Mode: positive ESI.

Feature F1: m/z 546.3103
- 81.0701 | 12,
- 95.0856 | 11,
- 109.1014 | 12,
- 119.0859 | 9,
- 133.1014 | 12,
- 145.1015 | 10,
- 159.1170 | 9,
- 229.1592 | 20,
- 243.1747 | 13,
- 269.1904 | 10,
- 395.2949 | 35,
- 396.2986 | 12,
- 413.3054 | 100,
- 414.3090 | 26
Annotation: Tentative composition C27H48NO8S+. Retention time: 4.1 min.

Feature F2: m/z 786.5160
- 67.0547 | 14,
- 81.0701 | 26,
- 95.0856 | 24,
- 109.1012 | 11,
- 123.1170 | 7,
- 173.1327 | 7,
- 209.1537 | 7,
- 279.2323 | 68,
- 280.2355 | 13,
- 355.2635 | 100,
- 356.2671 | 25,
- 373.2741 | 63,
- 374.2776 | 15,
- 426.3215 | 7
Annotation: By mass alone: 173.1327 C13H17+, 123.1170 C9H15+, 109.1012 C8H13+, 95.0856 C7H11+, 81.0701 C6H9+, 67.0547 C5H7+. Retention time: 4.1 min.

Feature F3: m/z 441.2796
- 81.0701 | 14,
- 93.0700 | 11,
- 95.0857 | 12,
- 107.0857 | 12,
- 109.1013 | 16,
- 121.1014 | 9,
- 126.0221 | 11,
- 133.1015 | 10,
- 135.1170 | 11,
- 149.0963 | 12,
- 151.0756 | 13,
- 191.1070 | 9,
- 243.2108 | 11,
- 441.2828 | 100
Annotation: By mass alone: 151.0756 C9H11O2+, 149.0963 C10H13O+, 135.1170 C10H15+, 133.1015 C10H13+, 109.1013 C8H13+, 107.0857 C8H11+, 95.0857 C7H11+, 93.0700 C7H9+, 81.0701 C6H9+. Ranked ion formulas (unconfirmed): C23H41N2O4S+ 0.16. Retention time: 4.1 min.

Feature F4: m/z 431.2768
- 81.0701 | 22 C6H9+,
- 95.0856 | 22 C7H11+,
- 97.1013 | 21 C7H13+,
- 107.0857 | 31 C8H11+,
- 133.1013 | 17 C10H13+,
- 147.1170 | 17 C11H15+,
- 159.1171 | 22 C12H15+,
- 181.1225 | 19 C11H17O2+,
- 187.1483 | 19 C14H19+,
- 213.1639 | 27 C16H21+,
- 215.1798 | 25 C16H23+,
- 255.2111 | 44 C19H27+,
- 397.3106 | 95,
- 431.2771 | 100 C24H40NaO5+ (precursor)
Annotation: Tentative composition C24H40NaO5+. Class: Steroids and steroid derivatives. Estimated probability 0.88. Retention time: 4.1 min.

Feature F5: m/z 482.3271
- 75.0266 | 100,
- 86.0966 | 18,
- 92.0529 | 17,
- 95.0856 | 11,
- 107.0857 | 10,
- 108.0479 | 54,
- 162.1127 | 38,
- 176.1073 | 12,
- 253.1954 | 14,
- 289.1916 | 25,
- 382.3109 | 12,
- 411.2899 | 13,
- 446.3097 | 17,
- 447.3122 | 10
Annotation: By mass alone: 162.1127 C7H16NO3+, 107.0857 C8H11+, 95.0856 C7H11+, 86.0966 C5H12N+. Commonly read as 86.0966 (leucine or isoleucine immonium), though other structures fit. Retention time: 4.1 min.

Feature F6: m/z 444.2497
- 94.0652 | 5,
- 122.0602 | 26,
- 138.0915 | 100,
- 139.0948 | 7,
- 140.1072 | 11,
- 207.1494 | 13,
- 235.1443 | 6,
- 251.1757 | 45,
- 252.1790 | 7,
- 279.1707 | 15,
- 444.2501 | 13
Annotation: Ranked ion formulas (unconfirmed): C24H34N3O5+ 0.71. The first would be C24H33N3O5 as [M+H]+. If C24H34N3O5+: main product ions: 279.1707 C15H23N2O3+, 251.1757 C14H23N2O2+, 235.1443 C13H19N2O2+, 207.1494 C12H19N2O+, 140.1072 C8H14NO+, 138.0915 C8H12NO+, 122.0602 C7H8NO+, 94.0652 C6H8N+. Retention time: 4.0 min.

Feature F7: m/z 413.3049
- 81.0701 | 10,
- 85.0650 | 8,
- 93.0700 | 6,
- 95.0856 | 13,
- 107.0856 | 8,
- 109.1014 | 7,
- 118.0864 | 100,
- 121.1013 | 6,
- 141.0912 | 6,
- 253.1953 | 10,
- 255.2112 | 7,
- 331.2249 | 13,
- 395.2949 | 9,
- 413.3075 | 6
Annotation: Composition C27H41O3+; not identified further. Possibly formed in the source. Some main peaks are unassigned, so the spectrum may be mixed. Retention time: 4.0 min.

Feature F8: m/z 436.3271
- 67.0546 | 71 C5H7+,
- 81.0701 | 100 C6H9+,
- 93.0700 | 71 C7H9+,
- 107.0857 | 82 C8H11+,
- 109.1013 | 81 C8H13+,
- 125.0963 | 85 C8H13O+,
- 135.1170 | 66 C10H15+,
- 149.1327 | 73 C11H17+,
- 155.1069 | 80 C9H15O2+,
- 159.1171 | 83 C12H15+,
- 173.1174 | 88 C9H17O3+,
- 177.1275 | 94 C12H17O+,
- 187.1331 | 74 C10H19O3+,
- 277.2166 | 96
Annotation: Ion C22H46NO7+, likely [M+NH4]+ of C22H42O7; structure open. Estimated probability 0.85. Retention time: 4.1 min.

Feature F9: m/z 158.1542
- 57.0704 | 8 C4H9+,
- 102.0915 | 35 C5H12NO+ (loss of C4H8),
- 103.0948 | 2,
- 113.9638 | 3,
- 128.9509 | 1,
- 158.1542 | 100 C9H20NO+ (precursor)
Annotation: Composition C9H20NO+; not identified further. This scan alone may not settle the call. Estimated probability 0.98. Retention time: 4.0 min.

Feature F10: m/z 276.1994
- 61.0111 | 24 C2H5S+,
- 67.0546 | 26 C5H7+,
- 81.0702 | 48 C6H9+,
- 83.0857 | 32 C6H11+,
- 93.0700 | 43 C7H9+,
- 95.0857 | 40 C7H11+,
- 107.0857 | 38 C8H11+,
- 121.1012 | 66,
- 125.0963 | 26 C8H13O+,
- 135.1169 | 44 C10H15+,
- 163.1483 | 71 C12H19+,
- 171.1381 | 76 C10H19O2+,
- 181.1589 | 41 C12H21O+ (loss of C2H9NOS),
- 259.1729 | 100 C14H27O2S+ (loss of NH3)
Annotation: Tentative composition C14H30NO2S+. This scan alone may not settle the call. Estimated probability 0.72. Retention time: 4.0 min.

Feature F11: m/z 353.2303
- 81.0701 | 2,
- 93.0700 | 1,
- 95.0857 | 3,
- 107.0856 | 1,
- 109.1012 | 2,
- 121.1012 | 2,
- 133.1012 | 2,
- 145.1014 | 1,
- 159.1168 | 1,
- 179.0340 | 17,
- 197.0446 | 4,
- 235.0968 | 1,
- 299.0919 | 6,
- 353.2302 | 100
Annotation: Tentative composition C18H34NaO5+. This scan alone may not settle the call. Retention time: 4.0 min.

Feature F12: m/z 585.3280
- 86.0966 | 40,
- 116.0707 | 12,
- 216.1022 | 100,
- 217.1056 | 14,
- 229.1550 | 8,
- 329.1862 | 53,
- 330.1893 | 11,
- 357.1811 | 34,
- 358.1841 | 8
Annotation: By mass alone: 116.0707 C5H10NO2+, 86.0966 C5H12N+. Commonly read as 86.0966 (leucine or isoleucine immonium), though other structures fit. Retention time: 4.0 min.

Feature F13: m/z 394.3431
- 72.0811 | 7 C4H10N+,
- 81.0702 | 5 C6H9+,
- 100.0758 | 100 C5H10NO+,
- 101.0792 | 6,
- 253.1954 | 19,
- 271.2061 | 10,
- 278.2480 | 9 C18H32NO+,
- 325.2531 | 9,
- 343.2637 | 11,
- 394.3433 | 69 C23H44N3O2+ (precursor)
Annotation: Tentative composition C23H44N3O2+. Estimated probability 0.64. Retention time: 4.1 min.
Candidates for C23H43N3O2 [M+H]+, with the chance of each: CCCCCC=CCC=CCCCC(=O)NCCCCNCCCNC(C)=O (in silico) 0.12 | none of these 0.88

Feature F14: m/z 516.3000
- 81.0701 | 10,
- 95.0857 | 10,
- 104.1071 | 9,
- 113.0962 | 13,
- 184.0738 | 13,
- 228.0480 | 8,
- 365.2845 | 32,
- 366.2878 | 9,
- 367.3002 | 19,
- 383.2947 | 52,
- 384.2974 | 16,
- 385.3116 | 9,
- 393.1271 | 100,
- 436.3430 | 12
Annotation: Tentative composition C26H46NO7S+. This scan alone may not settle the call. Retention time: 4.1 min.

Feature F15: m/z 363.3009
- 69.0703 | 37 C5H9+,
- 72.0811 | 100 C4H10N+,
- 151.0755 | 38 C9H11O2+,
- 154.0864 | 35 C8H12NO2+,
- 163.0755 | 29 C10H11O2+,
- 166.0864 | 33 C9H12NO2+,
- 196.0969 | 36,
- 208.0970 | 43,
- 275.2008 | 22 C18H27O2+ (loss of C4H12N2),
- 292.2273 | 43 C18H30NO2+ (loss of C4H9N),
- 304.1908 | 18,
- 346.2018 | 30,
- 346.2744 | 57 C22H36NO2+ (loss of NH3),
- 363.3009 | 90 C22H39N2O2+ (precursor)
Annotation: Tentative composition C22H39N2O2+. Estimated probability 0.74. Retention time: 4.0 min.

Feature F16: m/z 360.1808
- 105.0336 | 38 C7H5O+,
- 163.0755 | 100 C10H11O2+,
- 164.0789 | 12,
- 324.2898 | 4
Annotation: [M+NH4]+ of C20H22O5; best candidate, uncertain: Di(propylene glycol) dibenzoate, CC(COCC(C)OC(=O)c1ccccc1)OC(=O)c1ccccc1. Class: Benzene and substituted derivatives. Estimated probability 0.62. Retention time: 4.0 min.
Candidates for C20H22O5 [M+NH4]+, with the chance of each: Di(propylene glycol) dibenzoate, CC(COCC(C)OC(=O)c1ccccc1)OC(=O)c1ccccc1 0.62 | 2-(2-benzoyloxypropoxy)propyl benzoate, CC(COC(=O)c1ccccc1)OCC(C)OC(=O)c1ccccc1 0.14 | 2-(1-benzoyloxypropan-2-yloxy)propyl benzoate, CC(COC(=O)c1ccccc1)OC(C)COC(=O)c1ccccc1 0.06 | 3-(3-benzoyloxypropoxy)propyl benzoate, O=C(OCCCOCCCOC(=O)c1ccccc1)c1ccccc1 0.04 | none of these 0.14

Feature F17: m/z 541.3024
- 70.0655 | 9 C4H8N+,
- 116.0708 | 52 C5H10NO2+,
- 120.0810 | 35 C8H10N+,
- 122.0602 | 12 C7H8NO+,
- 138.0916 | 92 C8H12NO+,
- 140.1072 | 17 C8H14NO+,
- 207.1495 | 22 C12H19N2O+,
- 235.1444 | 10 C13H19N2O2+,
- 251.1757 | 100 C14H23N2O2+,
- 252.1793 | 15,
- 263.1394 | 19 C14H19N2O3+,
- 279.1707 | 45 C15H23N2O3+,
- 280.1742 | 8,
- 426.2392 | 12 C24H32N3O4+
Annotation: Ion C29H41N4O6+, likely [M+H]+ of C29H40N4O6; structure open. Estimated probability 0.73. Retention time: 4.0 min.

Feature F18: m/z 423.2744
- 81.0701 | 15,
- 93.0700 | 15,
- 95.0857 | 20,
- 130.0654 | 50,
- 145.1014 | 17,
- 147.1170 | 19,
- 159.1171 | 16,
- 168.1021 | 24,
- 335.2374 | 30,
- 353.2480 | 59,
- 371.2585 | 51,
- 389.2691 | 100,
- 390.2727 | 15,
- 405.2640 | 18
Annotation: Composition C24H39O6+; not identified further. This scan alone may not settle the call. Retention time: 4.1 min.

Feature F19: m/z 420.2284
- 130.0653 | 35 C9H8N+,
- 149.0962 | 4 C10H13O+,
- 166.0864 | 68 C9H12NO2+,
- 167.0898 | 6,
- 180.1020 | 23 C10H14NO2+,
- 291.1705 | 13 C16H23N2O3+,
- 295.1443 | 100 C18H19N2O2+,
- 296.1479 | 20,
- 303.1704 | 7 C17H23N2O3+,
- 369.2426 | 4,
- 387.2529 | 4
Annotation: Ion C25H30N3O3+, likely [M+H]+ of C25H29N3O3; structure open. Estimated probability 0.80. Retention time: 4.0 min.

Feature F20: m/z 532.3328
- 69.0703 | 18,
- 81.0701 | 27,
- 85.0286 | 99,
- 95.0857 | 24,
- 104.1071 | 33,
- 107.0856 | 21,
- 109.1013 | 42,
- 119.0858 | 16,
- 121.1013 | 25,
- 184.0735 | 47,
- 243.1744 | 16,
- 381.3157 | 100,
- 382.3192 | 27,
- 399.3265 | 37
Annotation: By mass alone: 119.0858 C9H11+, 109.1013 C8H13+, 107.0856 C8H11+, 104.1071 C5H14NO+, 95.0857 C7H11+, 85.0286 C4H5O2+, 81.0701 C6H9+, 69.0703 C5H9+. Commonly read as 104.1071 (choline), though other structures fit. Retention time: 4.1 min.

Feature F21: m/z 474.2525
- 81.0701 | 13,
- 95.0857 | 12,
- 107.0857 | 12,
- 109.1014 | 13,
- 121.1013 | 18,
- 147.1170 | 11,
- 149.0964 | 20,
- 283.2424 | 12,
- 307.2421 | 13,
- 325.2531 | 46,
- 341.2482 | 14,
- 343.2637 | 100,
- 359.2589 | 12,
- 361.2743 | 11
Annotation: By mass alone: 149.0964 C10H13O+, 147.1170 C11H15+, 109.1014 C8H13+, 107.0857 C8H11+, 95.0857 C7H11+, 81.0701 C6H9+. Ranked ion formulas (unconfirmed): C26H37ClN3O3+ 0.09. Retention time: 3.9 min.

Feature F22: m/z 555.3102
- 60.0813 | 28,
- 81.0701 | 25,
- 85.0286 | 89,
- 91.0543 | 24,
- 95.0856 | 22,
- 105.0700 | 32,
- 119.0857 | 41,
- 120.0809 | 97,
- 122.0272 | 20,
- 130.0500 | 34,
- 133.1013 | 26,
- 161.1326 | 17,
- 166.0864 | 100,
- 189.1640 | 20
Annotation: Ranked ion formulas (unconfirmed): C28H47N2O7S+ 0.68. If C28H47N2O7S+: fragments: 189.1640 C14H21+, 166.0864 C9H12NO2+, 161.1326 C12H17+, 133.1013 C10H13+, 130.0500 C5H8NO3+, 122.0272 C3H8NO2S+, 120.0809 C8H10N+, 119.0857 C9H11+, 105.0700 C8H9+, 95.0856 C7H11+, 91.0543 C7H7+, 85.0286 C4H5O2+, 81.0701 C6H9+, 60.0813 C3H10N+. Retention time: 4.0 min.

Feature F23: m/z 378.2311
- 67.0546 | 69 C5H7+,
- 72.0811 | 56,
- 81.0701 | 100 C6H9+,
- 93.0700 | 27 C7H9+,
- 95.0857 | 91 C7H11+,
- 109.1013 | 47 C8H13+,
- 119.0857 | 24 C9H11+,
- 131.0857 | 26 C10H11+,
- 145.1013 | 24 C11H13+,
- 159.1170 | 26 C12H15+,
- 253.1590 | 26,
- 253.1955 | 26,
- 275.2007 | 28 C18H27O2+,
- 279.2322 | 56 C18H31O2+ (loss of H5NO3S)
Annotation: Tentative composition C18H36NO5S+. This scan alone may not settle the call. Estimated probability 0.79. Retention time: 4.1 min.

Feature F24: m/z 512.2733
- 81.0701 | 27 C6H9+,
- 95.0857 | 28 C7H11+,
- 109.1013 | 24 C8H13+,
- 116.0708 | 24 C5H10NO2+,
- 121.1014 | 20,
- 138.0529 | 25 C5H9NNaO2+,
- 149.0964 | 82 C10H13O+,
- 159.1171 | 19 C12H15+,
- 189.1276 | 44 C13H17O+,
- 256.1313 | 26 C14H19NNaO2+,
- 302.1367 | 46 C15H21NNaO4+,
- 369.2149 | 33 C20H30N2NaO3+,
- 415.2208 | 57 C21H32N2NaO5+ (loss of C5H7NO),
- 512.2738 | 100 C26H39N3NaO6+ (precursor)
Annotation: Ion C26H39N3NaO6+, likely [M+Na]+ of C26H39N3O6; structure open. Class: Carboxylic acids and derivatives. Another ion of the same compound would help confirm this. Estimated probability 0.78. Retention time: 3.9 min.

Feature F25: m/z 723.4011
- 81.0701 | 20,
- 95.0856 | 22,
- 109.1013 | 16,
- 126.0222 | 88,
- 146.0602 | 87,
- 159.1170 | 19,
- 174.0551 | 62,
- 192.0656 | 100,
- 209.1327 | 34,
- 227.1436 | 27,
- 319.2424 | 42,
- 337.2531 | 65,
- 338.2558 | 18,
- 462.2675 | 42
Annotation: By mass alone: 159.1170 C12H15+, 109.1013 C8H13+, 95.0856 C7H11+, 81.0701 C6H9+. Retention time: 4.1 min.

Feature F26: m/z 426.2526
- 81.0701 | 15 C6H9+,
- 95.0857 | 18 C7H11+,
- 107.0857 | 16 C8H11+,
- 109.1013 | 15 C8H13+,
- 133.1014 | 14 C10H13+,
- 147.1171 | 20 C11H15+,
- 159.1170 | 15 C12H15+,
- 161.1327 | 16 C12H17+,
- 277.2166 | 21 C18H29O2+,
- 355.2635 | 100,
- 356.2670 | 28,
- 373.2742 | 72,
- 374.2776 | 23,
- 377.1996 | 19 C18H33O6S+ (loss of CH7NO)
Annotation: Ion C19H40NO7S+, likely [M+NH4]+ of C19H36O7S; structure open. This scan alone may not settle the call. Estimated probability 0.73. Retention time: 4.1 min.

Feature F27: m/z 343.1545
- 72.0811 | 11,
- 95.0856 | 4 C7H11+,
- 105.0336 | 65 C7H5O+,
- 106.0370 | 4,
- 163.0756 | 100 C10H11O2+,
- 164.0789 | 12,
- 187.0367 | 6,
- 240.2324 | 36,
- 241.2358 | 5,
- 308.2951 | 16,
- 309.2984 | 4,
- 325.3217 | 16
Annotation: [M+H]+ of C20H22O5; probably Di(propylene glycol) dibenzoate, CC(COCC(C)OC(=O)c1ccccc1)OC(=O)c1ccccc1 or a near isomer. This scan alone may not settle the call. Estimated probability 0.77. Retention time: 4.1 min.
Candidates for C20H22O5 [M+H]+, with the chance of each: Di(propylene glycol) dibenzoate, CC(COCC(C)OC(=O)c1ccccc1)OC(=O)c1ccccc1 0.42 | 2-(2-benzoyloxypropoxy)propyl benzoate, CC(COC(=O)c1ccccc1)OCC(C)OC(=O)c1ccccc1 0.16 | 3-(3-benzoyloxypropoxy)propyl benzoate, O=C(OCCCOCCCOC(=O)c1ccccc1)c1ccccc1 0.10 | 1-(1-benzoyloxypropoxy)propyl benzoate, CCC(OC(=O)c1ccccc1)OC(CC)OC(=O)c1ccccc1 0.07 | 2-(1-benzoyloxypropan-2-yloxy)propyl benzoate, CC(COC(=O)c1ccccc1)OC(C)COC(=O)c1ccccc1 0.05 | none of these 0.20

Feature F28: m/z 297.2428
- 67.0546 | 49 C5H7+,
- 69.0703 | 13 C5H9+,
- 81.0701 | 95 C6H9+,
- 83.0857 | 15 C6H11+,
- 93.0700 | 16 C7H9+,
- 95.0856 | 100 C7H11+,
- 107.0857 | 15 C8H11+,
- 109.1013 | 53 C8H13+,
- 121.1013 | 26,
- 123.1169 | 22 C9H15+,
- 135.1169 | 18 C10H15+,
- 147.1170 | 17 C11H15+,
- 161.1327 | 16 C12H17+,
- 279.2320 | 13 C18H31O2+ (loss of H2O)
Annotation: Tentatively the lipid FA 18:1;O2 (C18H34O4, [M+H-H2O]+). Estimated probability 0.55. Retention time: 4.0 min.

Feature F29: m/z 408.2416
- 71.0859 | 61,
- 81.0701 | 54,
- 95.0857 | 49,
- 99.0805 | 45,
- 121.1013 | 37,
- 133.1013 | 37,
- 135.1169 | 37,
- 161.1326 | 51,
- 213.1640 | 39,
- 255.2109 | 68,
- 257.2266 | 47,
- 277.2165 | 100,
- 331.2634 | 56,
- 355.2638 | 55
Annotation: By mass alone: 161.1326 C12H17+, 135.1169 C10H15+, 133.1013 C10H13+, 99.0805 C6H11O+, 95.0857 C7H11+, 81.0701 C6H9+, 71.0859 C5H11+. Ranked ion formulas (unconfirmed): C22H35ClN3O2+ 0.30. Retention time: 4.1 min.

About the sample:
Organism or sample type: Mus musculus
Acquired on: Q Exactive
Sample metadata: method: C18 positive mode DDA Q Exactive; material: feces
Study: Maternal Infant Mouse Antibiotics
